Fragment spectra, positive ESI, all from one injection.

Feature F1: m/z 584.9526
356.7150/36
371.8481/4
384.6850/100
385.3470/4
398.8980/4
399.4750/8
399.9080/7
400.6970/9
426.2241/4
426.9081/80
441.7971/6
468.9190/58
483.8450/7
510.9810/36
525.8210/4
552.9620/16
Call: Reads as inorganic or metal-containing ion. RT 48.3 min.

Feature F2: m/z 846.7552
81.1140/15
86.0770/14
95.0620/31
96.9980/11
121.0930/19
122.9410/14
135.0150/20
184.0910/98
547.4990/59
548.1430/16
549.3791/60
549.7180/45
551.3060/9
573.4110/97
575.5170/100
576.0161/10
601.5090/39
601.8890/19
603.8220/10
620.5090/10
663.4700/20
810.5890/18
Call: Ion formula probably C53H100NO6+. Much of the strong signal is not assigned to this ion. RT 48.3 min.

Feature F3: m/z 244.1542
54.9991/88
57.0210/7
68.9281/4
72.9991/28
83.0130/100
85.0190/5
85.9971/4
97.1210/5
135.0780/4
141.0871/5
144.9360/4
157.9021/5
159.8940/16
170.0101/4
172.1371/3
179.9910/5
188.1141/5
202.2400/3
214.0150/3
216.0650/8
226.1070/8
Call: Ion formula probably C12H22NO4+. Much of the strong signal is not assigned to this ion. RT 48.3 min.

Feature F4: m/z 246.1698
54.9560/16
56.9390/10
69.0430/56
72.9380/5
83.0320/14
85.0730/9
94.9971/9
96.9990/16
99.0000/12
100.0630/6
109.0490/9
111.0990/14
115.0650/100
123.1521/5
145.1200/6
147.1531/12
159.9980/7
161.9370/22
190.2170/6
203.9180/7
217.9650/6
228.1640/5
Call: Ion formula probably C12H24NO4+. This scan alone may not settle the call. Much of the strong signal is not assigned to this ion. RT 48.3 min.

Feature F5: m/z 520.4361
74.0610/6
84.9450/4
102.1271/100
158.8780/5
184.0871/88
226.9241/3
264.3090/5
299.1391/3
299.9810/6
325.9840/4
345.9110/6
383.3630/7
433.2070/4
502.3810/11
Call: Ion formula probably C32H58NO4+. RT 48.3 min.

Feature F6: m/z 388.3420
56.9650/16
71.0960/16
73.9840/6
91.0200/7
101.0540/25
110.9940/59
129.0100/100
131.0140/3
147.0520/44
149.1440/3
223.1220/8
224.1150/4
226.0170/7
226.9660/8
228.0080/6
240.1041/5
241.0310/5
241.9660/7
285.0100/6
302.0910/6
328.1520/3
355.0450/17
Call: Ion formula probably C22H46NO4+. Much of the strong signal is not assigned to this ion. RT 48.3 min.

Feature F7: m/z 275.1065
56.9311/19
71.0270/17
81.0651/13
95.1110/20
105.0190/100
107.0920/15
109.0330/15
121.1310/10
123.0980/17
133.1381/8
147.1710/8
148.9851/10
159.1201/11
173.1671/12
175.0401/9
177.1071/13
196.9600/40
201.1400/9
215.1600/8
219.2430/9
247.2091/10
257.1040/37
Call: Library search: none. No confident formula. RT 48.3 min.

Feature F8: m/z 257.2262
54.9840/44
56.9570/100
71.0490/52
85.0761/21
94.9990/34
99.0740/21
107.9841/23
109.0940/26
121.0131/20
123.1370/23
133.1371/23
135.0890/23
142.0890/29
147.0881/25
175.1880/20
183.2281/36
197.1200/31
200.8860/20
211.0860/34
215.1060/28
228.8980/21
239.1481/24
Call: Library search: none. No confident formula. RT 48.3 min.

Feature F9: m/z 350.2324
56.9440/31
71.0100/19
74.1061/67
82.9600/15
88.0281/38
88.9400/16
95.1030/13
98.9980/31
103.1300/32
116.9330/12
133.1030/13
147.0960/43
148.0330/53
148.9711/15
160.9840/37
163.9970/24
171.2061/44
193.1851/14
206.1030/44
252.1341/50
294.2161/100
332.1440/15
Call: Ion formula probably C20H32NO4+. Much of the strong signal is not assigned to this ion. RT 48.3 min.

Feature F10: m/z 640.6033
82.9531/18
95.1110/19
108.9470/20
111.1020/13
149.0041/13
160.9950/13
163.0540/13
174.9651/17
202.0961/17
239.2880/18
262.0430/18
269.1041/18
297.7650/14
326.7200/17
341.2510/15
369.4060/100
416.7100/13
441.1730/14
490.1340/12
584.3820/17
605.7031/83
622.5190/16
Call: Ion formula probably C43H78NO2+. Much of the strong signal is not assigned to this ion. RT 48.3 min.

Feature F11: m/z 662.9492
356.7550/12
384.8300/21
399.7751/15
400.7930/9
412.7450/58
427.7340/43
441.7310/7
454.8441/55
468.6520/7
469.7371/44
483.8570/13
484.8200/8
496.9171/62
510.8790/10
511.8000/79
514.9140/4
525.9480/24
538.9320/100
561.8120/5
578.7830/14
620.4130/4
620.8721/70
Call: Reads as inorganic or metal-containing ion. RT 48.3 min.

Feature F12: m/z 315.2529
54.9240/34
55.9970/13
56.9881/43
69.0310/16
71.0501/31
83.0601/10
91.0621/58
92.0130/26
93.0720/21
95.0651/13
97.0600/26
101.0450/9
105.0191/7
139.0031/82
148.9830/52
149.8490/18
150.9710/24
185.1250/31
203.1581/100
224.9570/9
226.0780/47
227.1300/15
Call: Ion formula probably C18H35O4+. Much of the strong signal is not assigned to this ion. RT 48.3 min.

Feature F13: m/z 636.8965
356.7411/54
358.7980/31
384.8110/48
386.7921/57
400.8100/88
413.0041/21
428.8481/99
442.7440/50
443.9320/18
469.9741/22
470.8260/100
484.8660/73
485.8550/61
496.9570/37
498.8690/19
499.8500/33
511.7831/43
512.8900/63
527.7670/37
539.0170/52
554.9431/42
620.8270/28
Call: Reads as inorganic or metal-containing ion. RT 48.3 min.

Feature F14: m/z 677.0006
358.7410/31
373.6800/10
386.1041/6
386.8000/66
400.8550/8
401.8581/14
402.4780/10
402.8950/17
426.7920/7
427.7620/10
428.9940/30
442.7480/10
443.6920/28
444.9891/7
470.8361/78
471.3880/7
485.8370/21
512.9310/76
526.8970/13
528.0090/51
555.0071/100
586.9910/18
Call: Reads as inorganic or metal-containing ion. RT 48.3 min.

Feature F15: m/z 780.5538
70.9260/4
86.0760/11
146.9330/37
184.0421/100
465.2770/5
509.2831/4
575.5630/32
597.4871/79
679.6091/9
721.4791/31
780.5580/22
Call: Ion formula probably C44H79NO8P+. RT 48.3 min.

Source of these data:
Sample origin: Homo sapiens
Mass spectrometer: Orbitrap Eclipse
This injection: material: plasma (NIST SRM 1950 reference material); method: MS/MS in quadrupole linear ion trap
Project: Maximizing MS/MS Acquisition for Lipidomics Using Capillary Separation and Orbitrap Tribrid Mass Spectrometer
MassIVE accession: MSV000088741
